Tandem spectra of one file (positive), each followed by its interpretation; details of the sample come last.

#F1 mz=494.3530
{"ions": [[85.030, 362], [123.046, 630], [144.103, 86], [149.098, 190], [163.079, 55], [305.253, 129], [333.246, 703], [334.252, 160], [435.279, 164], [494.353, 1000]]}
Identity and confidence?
Best ion formula, uncertain: C28H48NO6+. A better scan would help confirm this. Retention time: 5.5 min.
Peak formulas, by exact mass: m/z 85.030 C4H5O2+ | m/z 123.046 C7H7O2+ | m/z 144.103 C7H14NO2+ | m/z 149.098 C10H13O+ | m/z 333.246 C21H33O3+ | m/z 435.279 C25H39O6+ (loss of C3H9N) | m/z 494.353 C28H48NO6+ precursor

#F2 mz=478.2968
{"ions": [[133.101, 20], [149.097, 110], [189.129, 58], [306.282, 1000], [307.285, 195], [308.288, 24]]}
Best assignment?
Tentatively GP-NAE 18:2, CCCCCC=CCC=CCCCCCCCC(=O)NCCOP(=O)(O)OCC(O)CO or a related isomer (C23H44NO7P, [M+H]+). Likely class: Glycerophospholipids. Retention time: 6.2 min.
Structure candidates for C23H44NO7P [M+H]+, most likely first: GP-NAE 18:2, CCCCCC=CCC=CCCCCCCCC(=O)NCCOP(=O)(O)OCC(O)CO: 0.55 | CCCCCC=CCC=CCCCCCCCC(=O)C(CN)OP(=O)(O)OCC(O)CO: 0.04 | none of these: 0.41
Peak formulas, by exact mass: m/z 149.097 C10H13O+ | m/z 189.129 C13H17O+ | m/z 306.282 C20H36NO+

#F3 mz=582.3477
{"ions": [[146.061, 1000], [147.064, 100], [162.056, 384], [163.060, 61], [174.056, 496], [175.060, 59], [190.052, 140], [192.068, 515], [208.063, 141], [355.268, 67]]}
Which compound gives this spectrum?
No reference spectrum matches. Formula candidates: C34H48NO7+ (score 0.18, explains 93%); C31H52NO7S+ (score 0.12, explains 93%). Retention time: 6.0 min.

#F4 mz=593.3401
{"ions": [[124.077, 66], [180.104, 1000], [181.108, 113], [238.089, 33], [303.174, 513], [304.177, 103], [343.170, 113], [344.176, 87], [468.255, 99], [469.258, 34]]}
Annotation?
Tentatively Urobilinogen, CCC1=C(C)C(Cc2[nH]c(Cc3[nH]c(CC4NC(=O)C(C)=C4CC)c(C)c3CCC(=O)O)c(CCC(=O)O)c2C)NC1=O (C33H44N4O6, [M+H]+). Likely class: Tetrapyrroles and derivatives. Retention time: 5.4 min.
Structure candidates for C33H44N4O6 [M+H]+, most likely first: Urobilinogen, CCC1=C(C)C(Cc2[nH]c(Cc3[nH]c(CC4NC(=O)C(C)=C4CC)c(C)c3CCC(=O)O)c(CCC(=O)O)c2C)NC1=O: 0.65 | CCC1=C(C)C(Cc2[nH]c(Cc3[nH]c(CC4NC(=O)C(CC)=C4C)c(C)c3CCC(=O)O)c(CCC(=O)O)c2C)NC1=O: 0.06 | none of these: 0.29
Peak formulas, by exact mass: m/z 124.077 C7H10NO+ | m/z 180.104 C10H14NO2+ | m/z 344.176 C22H22N3O+

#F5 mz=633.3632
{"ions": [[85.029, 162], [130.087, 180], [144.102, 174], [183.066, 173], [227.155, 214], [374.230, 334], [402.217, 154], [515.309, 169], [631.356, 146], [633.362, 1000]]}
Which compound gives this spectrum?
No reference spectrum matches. No confident formula. Retention time: 6.0 min.

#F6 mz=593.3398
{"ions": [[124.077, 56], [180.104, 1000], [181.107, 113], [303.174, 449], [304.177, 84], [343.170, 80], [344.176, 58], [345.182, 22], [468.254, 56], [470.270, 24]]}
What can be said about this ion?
Tentatively Urobilinogen, CCC1=C(C)C(Cc2[nH]c(Cc3[nH]c(CC4NC(=O)C(C)=C4CC)c(C)c3CCC(=O)O)c(CCC(=O)O)c2C)NC1=O (C33H44N4O6, [M+H]+). Retention time: 5.5 min.
Structure candidates for C33H44N4O6 [M+H]+, most likely first: Urobilinogen, CCC1=C(C)C(Cc2[nH]c(Cc3[nH]c(CC4NC(=O)C(C)=C4CC)c(C)c3CCC(=O)O)c(CCC(=O)O)c2C)NC1=O: 0.65 | CCC1=C(C)C(Cc2[nH]c(Cc3[nH]c(CC4NC(=O)C(CC)=C4C)c(C)c3CCC(=O)O)c(CCC(=O)O)c2C)NC1=O: 0.06 | none of these: 0.29
Peak formulas, by exact mass: m/z 124.077 C7H10NO+ | m/z 180.104 C10H14NO2+ | m/z 344.176 C22H22N3O+

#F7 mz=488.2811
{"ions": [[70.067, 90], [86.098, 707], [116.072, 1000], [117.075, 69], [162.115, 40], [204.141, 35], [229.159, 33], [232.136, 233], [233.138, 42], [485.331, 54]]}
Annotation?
Ion C26H38N3O6+, likely [M+H]+ of C26H37N3O6; structure open. Likely class: Carboxylic acids and derivatives. Retention time: 5.6 min.
Peak formulas, by exact mass: m/z 70.067 C4H8N+ | m/z 86.098 C5H12N+ | m/z 116.072 C5H10NO2+ | m/z 232.136 C14H18NO2+

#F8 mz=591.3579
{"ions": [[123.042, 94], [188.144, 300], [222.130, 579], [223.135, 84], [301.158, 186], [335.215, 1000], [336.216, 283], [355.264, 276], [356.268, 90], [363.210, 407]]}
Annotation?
Best ion formula, uncertain: C34H47N4O5+. Retention time: 6.4 min.
Peak formulas, by exact mass: m/z 123.042 C2H7N2O4+ | m/z 188.144 C13H18N+ | m/z 222.130 C16H16N+ | m/z 335.215 C22H27N2O+ | m/z 363.210 C23H27N2O2+

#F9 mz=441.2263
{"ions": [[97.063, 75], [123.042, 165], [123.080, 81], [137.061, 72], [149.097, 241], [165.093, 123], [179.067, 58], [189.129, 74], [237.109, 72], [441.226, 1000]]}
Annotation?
Best ion formula, uncertain: C24H34NaO6+. A better scan would help confirm this. Retention time: 6.9 min.
Peak formulas, by exact mass: m/z 97.063 C4H10NaO+ | m/z 123.042 C5H8NaO2+ | m/z 137.061 C8H9O2+ | m/z 149.097 C10H13O+ | m/z 165.093 C10H13O2+ | m/z 179.067 C8H12NaO3+ | m/z 189.129 C13H17O+ | m/z 237.109 C11H18NaO4+ | m/z 441.226 C24H34NaO6+ precursor

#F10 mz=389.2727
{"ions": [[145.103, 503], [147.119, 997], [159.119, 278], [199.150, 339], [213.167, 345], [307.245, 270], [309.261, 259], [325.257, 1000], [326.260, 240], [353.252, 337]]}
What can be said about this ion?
Tentatively 3,12-Diketocholanic acid, CC(CCC(=O)O)C1CCC2C3CCC4CC(=O)CCC4(C)C3CC(=O)C12C (C24H36O4, [M+H]+). Likely class: Steroids and steroid derivatives. Retention time: 5.8 min.
Structure candidates for C24H36O4 [M+H]+, most likely first: 3,12-Diketocholanic acid, CC(CCC(=O)O)C1CCC2C3CCC4CC(=O)CCC4(C)C3CC(=O)C12C: 0.68 | 7,12-Dioxo-5beta-cholan-24-oic acid, CC(CCC(=O)O)C1CCC2C3C(=O)CC4CCCCC4(C)C3CC(=O)C12C: 0.03 | none of these: 0.29
Peak formulas, by exact mass: m/z 145.103 C11H13+ | m/z 147.119 C11H15+ | m/z 159.119 C12H15+ | m/z 199.150 C15H19+ | m/z 213.167 C16H21+ | m/z 307.245 C23H31+ (loss of CH6O4) | m/z 309.261 C23H33+ (loss of CH4O4) | m/z 325.257 C23H33O+ (loss of CH2O2 + H2O) | m/z 353.252 C24H33O2+ (loss of 2 H2O)

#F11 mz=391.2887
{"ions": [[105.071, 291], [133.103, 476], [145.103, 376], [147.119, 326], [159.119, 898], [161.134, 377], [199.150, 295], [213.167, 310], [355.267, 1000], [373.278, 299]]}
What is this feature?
The ion is C24H39O4+. Likely class: Steroids and steroid derivatives. A better scan would help confirm this. Retention time: 5.6 min.
Structure candidates for C24H38O4 [M+H]+, most likely first: 3a,7k-chenodeoxy-cholic-acid, CC(CCC(=O)O)C1CCC2C3C(=O)CC4CC(O)CCC4(C)C3CCC12C: 0.06 | Apocholic acid, CC(CCC(=O)O)C1CCC2=C3CCC4CC(O)CCC4(C)C3CC(O)C21C: 0.05 | none of these: 0.89
Peak formulas, by exact mass: m/z 105.071 C8H9+ | m/z 133.103 C10H13+ | m/z 145.103 C11H13+ | m/z 147.119 C11H15+ | m/z 159.119 C12H15+ | m/z 161.134 C12H17+ | m/z 199.150 C15H19+ | m/z 213.167 C16H21+ | m/z 355.267 C24H35O2+ (loss of 2 H2O) | m/z 373.278 C24H37O3+ (loss of H2O)

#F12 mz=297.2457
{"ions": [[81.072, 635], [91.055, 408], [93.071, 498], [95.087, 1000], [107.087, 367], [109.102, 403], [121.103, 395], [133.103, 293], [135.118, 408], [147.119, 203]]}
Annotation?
Tentatively the lipid FA 18:2;O (C18H32O3, [M+H]+). Retention time: 5.7 min.
Peak formulas, by exact mass: m/z 81.072 C6H9+ | m/z 91.055 C7H7+ | m/z 93.071 C7H9+ | m/z 95.087 C7H11+ | m/z 107.087 C8H11+ | m/z 109.102 C8H13+ | m/z 121.103 C9H13+ | m/z 133.103 C10H13+ | m/z 135.118 C10H15+ | m/z 147.119 C11H15+

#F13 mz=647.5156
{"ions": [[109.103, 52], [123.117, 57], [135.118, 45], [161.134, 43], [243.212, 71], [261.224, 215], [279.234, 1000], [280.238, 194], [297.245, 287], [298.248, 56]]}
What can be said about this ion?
Best ion formula, uncertain: C36H71O9+. Retention time: 6.1 min.
Peak formulas, by exact mass: m/z 109.103 C8H13+ | m/z 123.117 C9H15+ | m/z 135.118 C10H15+ | m/z 161.134 C12H17+ | m/z 243.212 C18H27+ | m/z 261.224 C18H29O+ | m/z 279.234 C18H31O2+ | m/z 297.245 C18H33O3+

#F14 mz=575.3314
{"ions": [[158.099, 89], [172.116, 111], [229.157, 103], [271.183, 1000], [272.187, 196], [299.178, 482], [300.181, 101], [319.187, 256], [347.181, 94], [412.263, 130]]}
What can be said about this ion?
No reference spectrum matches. No confident formula. Retention time: 5.9 min.

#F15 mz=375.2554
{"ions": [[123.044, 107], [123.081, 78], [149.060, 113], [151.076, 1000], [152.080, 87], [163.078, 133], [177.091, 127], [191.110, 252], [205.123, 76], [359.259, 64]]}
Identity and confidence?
Tentatively CC(=CCCC1(C)CCc2cc(O)c(C)c(C)c2O1)CCCC(C)C(=O)O (C23H34O4, [M+H]+). Retention time: 6.8 min.
Structure candidates for C23H34O4 [M+H]+, most likely first: CC(=CCCC1(C)CCc2cc(O)c(C)c(C)c2O1)CCCC(C)C(=O)O: 0.56 | none of these: 0.44
Peak formulas, by exact mass: m/z 123.044 C7H7O2+ | m/z 123.081 C8H11O+ | m/z 149.060 C9H9O2+ | m/z 151.076 C9H11O2+ | m/z 163.078 C10H11O2+ | m/z 177.091 C11H13O2+ | m/z 205.123 C13H17O2+

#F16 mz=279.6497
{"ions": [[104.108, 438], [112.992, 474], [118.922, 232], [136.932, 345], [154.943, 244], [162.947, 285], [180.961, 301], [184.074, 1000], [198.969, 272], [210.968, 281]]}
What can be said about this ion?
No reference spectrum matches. No confident formula. Retention time: 6.5 min.

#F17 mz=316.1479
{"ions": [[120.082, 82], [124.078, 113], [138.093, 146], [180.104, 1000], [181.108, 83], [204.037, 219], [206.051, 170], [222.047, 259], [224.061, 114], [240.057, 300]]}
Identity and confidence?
Reads as calcium adduct ion (CaC13H26NO5+). Retention time: 5.5 min.

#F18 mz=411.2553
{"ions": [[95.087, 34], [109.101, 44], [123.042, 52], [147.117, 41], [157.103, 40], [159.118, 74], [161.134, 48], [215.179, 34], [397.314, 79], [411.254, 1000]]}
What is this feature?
Best ion formula, uncertain: C24H36NaO4+. A better scan would help confirm this. Retention time: 5.8 min.
Peak formulas, by exact mass: m/z 95.087 C7H11+ | m/z 123.042 C5H8NaO2+ | m/z 157.103 C12H13+ | m/z 159.118 C12H15+ | m/z 161.134 C12H17+ | m/z 411.254 C24H36NaO4+ precursor

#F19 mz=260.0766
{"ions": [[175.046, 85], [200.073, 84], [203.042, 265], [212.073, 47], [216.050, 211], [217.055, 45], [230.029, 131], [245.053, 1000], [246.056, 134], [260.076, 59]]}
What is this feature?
Ion C14H14NO2S+, likely [M+H]+ of C14H13NO2S; structure open. Retention time: 6.0 min.
Peak formulas, by exact mass: m/z 212.073 C13H10NO2+ (loss of CH4S) | m/z 216.050 C12H10NOS+ (loss of C2H4O) | m/z 230.029 C12H8NO2S+ (loss of C2H6) | m/z 260.076 C14H14NO2S+ precursor

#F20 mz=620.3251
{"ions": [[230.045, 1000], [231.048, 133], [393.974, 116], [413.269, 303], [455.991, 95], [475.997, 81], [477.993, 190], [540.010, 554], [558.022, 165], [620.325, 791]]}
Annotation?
Best ion formula, uncertain: C34H47NNaO8+. Another ion of the same compound would help confirm this. Retention time: 5.9 min.

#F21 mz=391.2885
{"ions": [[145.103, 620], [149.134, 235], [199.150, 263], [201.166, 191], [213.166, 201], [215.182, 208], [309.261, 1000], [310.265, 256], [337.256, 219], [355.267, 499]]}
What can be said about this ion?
Tentatively 12-Ketolithocholic acid, CC(CCC(=O)O)C1CCC2C3CCC4CC(O)CCC4(C)C3CC(=O)C12C (C24H38O4, [M+H]+). Likely class: Steroids and steroid derivatives. Retention time: 5.8 min.
Structure candidates for C24H38O4 [M+H]+, most likely first: 12-Ketolithocholic acid, CC(CCC(=O)O)C1CCC2C3CCC4CC(O)CCC4(C)C3CC(=O)C12C: 0.56 | CC(CC(O)C(=O)O)C1CCC2C3CCC4CCCCC4(C)C3CC(=O)C12C: 0.05 | 7beta-Hydroxy-12-oxo-5beta-cholan-24-oic Acid, CC(CCC(=O)O)C1CCC2C3C(O)CC4CCCCC4(C)C3CC(=O)C12C: 0.04 | none of these: 0.35
Peak formulas, by exact mass: m/z 145.103 C11H13+ | m/z 149.134 C11H17+ | m/z 199.150 C15H19+ | m/z 201.166 C15H21+ | m/z 213.166 C16H21+ | m/z 215.182 C16H23+ | m/z 309.261 C23H33+ (loss of CH6O4) | m/z 337.256 C24H33O+ (loss of 3 H2O) | m/z 355.267 C24H35O2+ (loss of 2 H2O)

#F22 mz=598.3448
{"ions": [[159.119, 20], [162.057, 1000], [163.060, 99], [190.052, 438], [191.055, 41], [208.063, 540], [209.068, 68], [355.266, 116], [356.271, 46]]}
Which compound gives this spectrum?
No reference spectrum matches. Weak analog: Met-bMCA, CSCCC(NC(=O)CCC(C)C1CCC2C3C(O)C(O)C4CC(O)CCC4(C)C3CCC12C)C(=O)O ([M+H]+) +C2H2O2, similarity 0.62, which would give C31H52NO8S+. No confident formula. Retention time: 5.6 min.

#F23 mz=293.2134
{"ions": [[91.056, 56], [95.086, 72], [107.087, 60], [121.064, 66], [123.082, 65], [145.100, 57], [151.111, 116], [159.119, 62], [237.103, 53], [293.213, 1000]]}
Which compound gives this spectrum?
Best ion formula, uncertain: C18H29O3+. Retention time: 6.4 min.
Peak formulas, by exact mass: m/z 91.056 C7H7+ | m/z 95.086 C7H11+ | m/z 107.087 C8H11+ | m/z 121.064 C8H9O+ | m/z 123.082 C8H11O+ | m/z 145.100 C11H13+ | m/z 151.111 C10H15O+ | m/z 159.119 C12H15+ | m/z 293.213 C18H29O3+ precursor

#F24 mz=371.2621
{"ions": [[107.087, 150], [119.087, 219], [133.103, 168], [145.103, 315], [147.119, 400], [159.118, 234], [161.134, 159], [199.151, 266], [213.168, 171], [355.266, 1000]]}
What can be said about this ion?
The ion is C24H35O3+. Likely class: Steroids and steroid derivatives. Retention time: 5.9 min.
Peak formulas, by exact mass: m/z 107.087 C8H11+ | m/z 119.087 C9H11+ | m/z 133.103 C10H13+ | m/z 145.103 C11H13+ | m/z 147.119 C11H15+ | m/z 159.118 C12H15+ | m/z 161.134 C12H17+ | m/z 199.151 C15H19+

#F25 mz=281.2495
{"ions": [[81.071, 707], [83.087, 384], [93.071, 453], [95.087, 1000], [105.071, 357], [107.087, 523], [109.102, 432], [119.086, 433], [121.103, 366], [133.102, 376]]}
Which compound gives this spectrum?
Tentatively the lipid FA 18:1;O (C18H34O3, [M+H-H2O]+). Retention time: 6.7 min.
Peak formulas, by exact mass: m/z 81.071 C6H9+ | m/z 83.087 C6H11+ | m/z 93.071 C7H9+ | m/z 95.087 C7H11+ | m/z 105.071 C8H9+ | m/z 107.087 C8H11+ | m/z 109.102 C8H13+ | m/z 119.086 C9H11+ | m/z 121.103 C9H13+ | m/z 133.102 C10H13+

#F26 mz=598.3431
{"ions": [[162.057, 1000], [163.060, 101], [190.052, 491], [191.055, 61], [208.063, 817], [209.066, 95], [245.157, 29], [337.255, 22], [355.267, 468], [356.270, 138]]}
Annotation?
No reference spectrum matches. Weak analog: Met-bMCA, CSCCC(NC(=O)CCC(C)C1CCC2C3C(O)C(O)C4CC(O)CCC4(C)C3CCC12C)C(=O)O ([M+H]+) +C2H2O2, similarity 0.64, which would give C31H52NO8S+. Formula candidates: C34H48NO8+ (score 0.10, explains 98%); C31H52NO8S+ (score 0.10, explains 100%). Retention time: 5.9 min.

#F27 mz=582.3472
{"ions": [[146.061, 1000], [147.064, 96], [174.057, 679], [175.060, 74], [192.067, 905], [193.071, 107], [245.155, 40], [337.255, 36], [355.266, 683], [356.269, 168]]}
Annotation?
Best ion formula, uncertain: C34H48NO7+. Another ion of the same compound would help confirm this. Retention time: 6.2 min.
Peak formulas, by exact mass: m/z 146.061 C9H8NO+ | m/z 174.057 C10H8NO2+ | m/z 192.067 C10H10NO3+ | m/z 355.266 C24H35O2+

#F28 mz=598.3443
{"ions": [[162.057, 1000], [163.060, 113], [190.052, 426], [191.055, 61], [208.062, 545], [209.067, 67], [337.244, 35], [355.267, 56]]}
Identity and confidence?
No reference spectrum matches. Formula candidates: C31H52NO8S+ (score 0.18, explains 100%). Retention time: 5.7 min.

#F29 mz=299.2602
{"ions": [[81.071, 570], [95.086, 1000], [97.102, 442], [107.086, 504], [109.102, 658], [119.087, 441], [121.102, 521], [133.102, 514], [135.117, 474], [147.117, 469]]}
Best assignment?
Tentatively the lipid FA 18:1;O (C18H34O3, [M+H]+). Retention time: 6.7 min.
Peak formulas, by exact mass: m/z 81.071 C6H9+ | m/z 95.086 C7H11+ | m/z 97.102 C7H13+ | m/z 107.086 C8H11+ | m/z 109.102 C8H13+ | m/z 119.087 C9H11+ | m/z 121.102 C9H13+ | m/z 133.102 C10H13+ | m/z 135.117 C10H15+ | m/z 147.117 C11H15+

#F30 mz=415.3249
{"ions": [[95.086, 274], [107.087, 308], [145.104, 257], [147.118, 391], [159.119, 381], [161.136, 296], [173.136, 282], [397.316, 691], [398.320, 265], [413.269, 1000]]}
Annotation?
The ion is C27H43O3+. Retention time: 5.8 min.
Peak formulas, by exact mass: m/z 95.086 C7H11+ | m/z 107.087 C8H11+ | m/z 147.118 C11H15+ | m/z 159.119 C12H15+ | m/z 397.316 C27H41O2+ (loss of H2O)

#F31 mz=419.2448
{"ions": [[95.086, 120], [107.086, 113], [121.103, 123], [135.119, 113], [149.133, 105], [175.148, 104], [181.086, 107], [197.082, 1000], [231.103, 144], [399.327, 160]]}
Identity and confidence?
The ion is C24H35O6+. A better scan would help confirm this. Retention time: 6.9 min.
Peak formulas, by exact mass: m/z 95.086 C7H11+ | m/z 107.086 C8H11+ | m/z 121.103 C9H13+ | m/z 135.119 C10H15+ | m/z 149.133 C11H17+ | m/z 175.148 C13H19+ | m/z 181.086 C10H13O3+ | m/z 197.082 C10H13O4+ | m/z 231.103 C14H15O3+

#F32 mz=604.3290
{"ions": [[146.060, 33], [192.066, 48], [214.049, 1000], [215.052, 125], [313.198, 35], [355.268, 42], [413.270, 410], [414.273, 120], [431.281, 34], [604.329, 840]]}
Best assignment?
Best ion formula, uncertain: C34H47NNaO7+. Retention time: 6.2 min.
Structure candidates for C34H47NO7 [M+Na]+, most likely first: CC(CCC(=O)O)C1CCC2C3C(O)CC4CC(OC(=O)CC5C(=O)Nc6ccccc65)CCC4(C)C3CC(O)C12C (in silico): 0.23 | none of these: 0.77
Peak formulas, by exact mass: m/z 192.066 C10H10NO3+ | m/z 355.268 C24H35O2+ | m/z 604.329 C34H47NNaO7+ precursor

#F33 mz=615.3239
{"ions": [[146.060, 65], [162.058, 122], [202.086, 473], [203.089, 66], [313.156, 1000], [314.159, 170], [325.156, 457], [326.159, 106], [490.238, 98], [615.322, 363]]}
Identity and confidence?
[M+Na]+ of C33H44N4O6, probably Urobilinogen, CCC1=C(C)C(Cc2[nH]c(Cc3[nH]c(CC4NC(=O)C(C)=C4CC)c(C)c3CCC(=O)O)c(CCC(=O)O)c2C)NC1=O. Likely class: Tetrapyrroles and derivatives. Retention time: 5.4 min.
Structure candidates for C33H44N4O6 [M+Na]+, most likely first: Urobilinogen, CCC1=C(C)C(Cc2[nH]c(Cc3[nH]c(CC4NC(=O)C(C)=C4CC)c(C)c3CCC(=O)O)c(CCC(=O)O)c2C)NC1=O: 0.71 | CCC1=C(C)C(Cc2[nH]c(Cc3[nH]c(CC4NC(=O)C(CC)=C4C)c(C)c3CCC(=O)O)c(CCC(=O)O)c2C)NC1=O: 0.08 | none of these: 0.21
Peak formulas, by exact mass: m/z 146.060 C9H8NO+ | m/z 615.322 C33H44N4NaO6+ precursor

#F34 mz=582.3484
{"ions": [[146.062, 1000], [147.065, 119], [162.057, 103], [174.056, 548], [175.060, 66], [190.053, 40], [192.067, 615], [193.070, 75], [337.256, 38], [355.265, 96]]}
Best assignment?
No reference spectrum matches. Formula candidates: C31H52NO7S+ (score 0.10, explains 96%). Retention time: 5.8 min.

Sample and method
Organism or sample type: Mus musculus
MS platform: maXis
Preparation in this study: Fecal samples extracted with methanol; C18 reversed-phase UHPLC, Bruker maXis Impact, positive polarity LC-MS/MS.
Extract: methanol
Method: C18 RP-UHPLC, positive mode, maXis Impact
Material: feces
Dataset: SEED Mouse Fecal
Keywords: mouse, fecal, SEED
